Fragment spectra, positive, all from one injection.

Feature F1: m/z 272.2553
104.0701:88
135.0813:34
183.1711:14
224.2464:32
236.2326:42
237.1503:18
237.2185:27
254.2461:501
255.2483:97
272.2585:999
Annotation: Tentative composition C16H34NO2+. (p = 0.79). Observed at 5.0 min.
Peak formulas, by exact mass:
- 272.2585 = C16H34NO2+ (precursor)
- 254.2461 = C16H32NO+ (H2O lost)
- 104.0701 = C4H10NO2+ (C12H24 lost)

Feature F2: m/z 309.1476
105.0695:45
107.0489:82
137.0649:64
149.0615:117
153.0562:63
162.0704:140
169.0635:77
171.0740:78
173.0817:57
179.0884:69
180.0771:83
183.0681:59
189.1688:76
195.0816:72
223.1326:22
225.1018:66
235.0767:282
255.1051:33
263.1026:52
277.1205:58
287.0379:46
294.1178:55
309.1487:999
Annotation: Tentative composition C20H21O3+. Observed at 4.9 min.

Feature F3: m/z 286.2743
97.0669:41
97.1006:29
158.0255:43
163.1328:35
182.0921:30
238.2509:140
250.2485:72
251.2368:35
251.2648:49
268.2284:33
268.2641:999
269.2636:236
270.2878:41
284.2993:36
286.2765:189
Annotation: Ion C17H36NO2+, likely [M+H]+ of C17H35NO2; structure open. This scan alone may not settle the call. (p = 0.90). Observed at 5.2 min.
Peak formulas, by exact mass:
- 286.2765 = C17H36NO2+ (precursor)
- 268.2641 = C17H34NO+ (H2O lost)
- 238.2509 = C16H32N+ (CH4O2 lost)

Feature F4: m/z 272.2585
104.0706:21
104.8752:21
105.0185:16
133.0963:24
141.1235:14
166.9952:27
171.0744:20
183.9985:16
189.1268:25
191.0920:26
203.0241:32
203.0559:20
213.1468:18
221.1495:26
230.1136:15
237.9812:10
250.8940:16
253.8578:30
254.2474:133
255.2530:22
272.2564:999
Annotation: Composition C16H34NO2+; not identified further. Observed at 4.9 min.

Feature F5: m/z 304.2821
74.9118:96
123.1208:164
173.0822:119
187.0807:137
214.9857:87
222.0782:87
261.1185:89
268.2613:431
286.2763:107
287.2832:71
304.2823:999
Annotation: Tentative composition C17H38NO3+. This scan alone may not settle the call. Observed at 5.1 min.

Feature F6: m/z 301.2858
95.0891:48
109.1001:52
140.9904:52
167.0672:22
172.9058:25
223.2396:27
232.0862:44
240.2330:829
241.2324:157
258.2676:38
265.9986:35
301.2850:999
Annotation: Ion C17H37N2O2+, likely [M+H]+ of C17H36N2O2; structure open. This scan alone may not settle the call. (p = 0.90). Observed at 4.8 min.
Ranked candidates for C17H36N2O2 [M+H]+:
- lauramidopropyl dimethylamine oxide, CCCCCCCCCCCC(=O)NCCC[N+](C)(C)[O-], p=0.45
- not listed, p=0.55
Peak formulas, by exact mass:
- 301.2850 = C17H37N2O2+ (precursor)
- 240.2330 = C15H30NO+ (C2H7NO lost)
- 109.1001 = C8H13+ (C9H24N2O2 lost)

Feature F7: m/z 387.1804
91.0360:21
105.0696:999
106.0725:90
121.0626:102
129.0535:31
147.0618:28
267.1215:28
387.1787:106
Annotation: Ion C22H27O6+, likely [M+H]+ of C22H26O6; structure open. This scan alone may not settle the call. (p = 0.77). Observed at 4.9 min.
Ranked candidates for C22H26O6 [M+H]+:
- Cc1ccc(C2OC3COC(c4ccc(C)cc4)OC3C(C(O)CO)O2)cc1, p=0.42
- Cc1ccccc1C1OC2COC(c3ccccc3C)OC2C(C(O)CO)O1, p=0.06
- Cc1ccc(C2OCC(C3OC(c4ccc(C)cc4)OC3C(O)CO)O2)cc1, p=0.03
- Cc1ccc(C2OCC(C(O)C(O)C3COC(c4ccc(C)cc4)O3)O2)cc1, p=0.03
- not listed, p=0.46
Peak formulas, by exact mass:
- 387.1787 = C22H27O6+ (precursor)
- 105.0696 = C8H9+

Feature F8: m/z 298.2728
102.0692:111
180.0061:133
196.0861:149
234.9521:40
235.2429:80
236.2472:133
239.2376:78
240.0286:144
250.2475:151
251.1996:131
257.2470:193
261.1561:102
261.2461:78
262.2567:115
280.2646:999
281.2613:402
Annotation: Ion C18H36NO2+, likely [M+H]+ of C18H35NO2; structure open. Observed at 4.9 min.

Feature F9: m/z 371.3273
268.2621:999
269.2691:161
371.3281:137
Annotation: Tentative composition C21H43N2O3+. (p = 0.77). Observed at 5.3 min.
Peak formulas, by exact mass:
- 371.3281 = C21H43N2O3+ (precursor)
- 268.2621 = C17H34NO+ (C4H9NO2 lost)

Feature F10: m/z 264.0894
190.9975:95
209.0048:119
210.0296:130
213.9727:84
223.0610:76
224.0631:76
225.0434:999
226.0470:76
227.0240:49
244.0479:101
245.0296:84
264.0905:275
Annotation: Likely siloxane background ion. This scan alone may not settle the call. (p = 0.93). Observed at 4.9 min.

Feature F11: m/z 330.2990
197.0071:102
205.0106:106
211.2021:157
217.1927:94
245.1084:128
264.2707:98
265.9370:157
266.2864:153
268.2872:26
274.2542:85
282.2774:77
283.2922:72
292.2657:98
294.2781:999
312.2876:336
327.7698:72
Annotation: Composition C19H40NO3+; not identified further. This scan alone may not settle the call. (p = 0.94). Observed at 5.1 min.
Peak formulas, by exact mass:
- 312.2876 = C19H38NO2+ (H2O lost)
- 294.2781 = C19H36NO+ (2 H2O lost)
- 282.2774 = C18H36NO+ (CH4O2 lost)

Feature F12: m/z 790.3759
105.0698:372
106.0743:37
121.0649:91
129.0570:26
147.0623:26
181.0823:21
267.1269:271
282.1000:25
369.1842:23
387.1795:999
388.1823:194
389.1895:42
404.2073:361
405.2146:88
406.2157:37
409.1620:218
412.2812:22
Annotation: Tentative composition C44H56NO12+. This ion alone may not settle the call. (p = 0.59). Observed at 4.8 min.
Peak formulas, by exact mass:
- 409.1620 = C24H25O6+
- 404.2073 = C22H30NO6+
- 389.1895 = C29H25O+
- 387.1795 = C22H27O6+
- 267.1269 = C17H17NO2+•
- 121.0649 = C8H9O+
- 105.0698 = C8H9+

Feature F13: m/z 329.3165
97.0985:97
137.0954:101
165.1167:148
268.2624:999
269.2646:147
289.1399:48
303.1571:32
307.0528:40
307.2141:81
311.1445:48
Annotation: [M+H]+ of C19H40N2O2; a weak lead is N,N-dimethyl-3-(tetradecanoylamino)propan-1-amine oxide, CCCCCCCCCCCCCC(=O)NCCC[N+](C)(C)[O-] or something close to it. (p = 0.68). Observed at 5.3 min.
Ranked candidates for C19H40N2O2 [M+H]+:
- N,N-dimethyl-3-(tetradecanoylamino)propan-1-amine oxide, CCCCCCCCCCCCCC(=O)NCCC[N+](C)(C)[O-], p=0.68
- not listed, p=0.32
Peak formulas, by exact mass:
- 268.2624 = C17H34NO+ (C2H7NO lost)
- 137.0954 = C9H13O+ (C10H28N2O lost)

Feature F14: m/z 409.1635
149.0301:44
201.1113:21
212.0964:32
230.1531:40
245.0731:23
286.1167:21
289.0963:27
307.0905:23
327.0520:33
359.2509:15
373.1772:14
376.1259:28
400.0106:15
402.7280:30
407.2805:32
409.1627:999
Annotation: Tentative composition C22H26NaO6+. This scan alone may not settle the call. Observed at 5.1 min.

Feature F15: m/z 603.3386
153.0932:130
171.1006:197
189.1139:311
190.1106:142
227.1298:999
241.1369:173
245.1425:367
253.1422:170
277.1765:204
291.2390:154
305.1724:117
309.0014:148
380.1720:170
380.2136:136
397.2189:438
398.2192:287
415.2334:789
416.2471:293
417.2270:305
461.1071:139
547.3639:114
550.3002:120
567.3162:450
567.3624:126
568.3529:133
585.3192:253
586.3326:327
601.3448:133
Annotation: Tentative composition C30H51O12+. This scan alone may not settle the call. Observed at 5.3 min.

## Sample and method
Organism: Homo sapiens
MS platform: maXis
Study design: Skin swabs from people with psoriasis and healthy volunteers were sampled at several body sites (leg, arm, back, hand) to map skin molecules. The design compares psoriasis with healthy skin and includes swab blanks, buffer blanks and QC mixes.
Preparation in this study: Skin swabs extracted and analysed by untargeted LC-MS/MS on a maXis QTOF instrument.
Sample metadata: clinical group: healthy; material: skin swab
Project: Skin psoriasis molecular cartography study - full data - Subject 1-22
Accession: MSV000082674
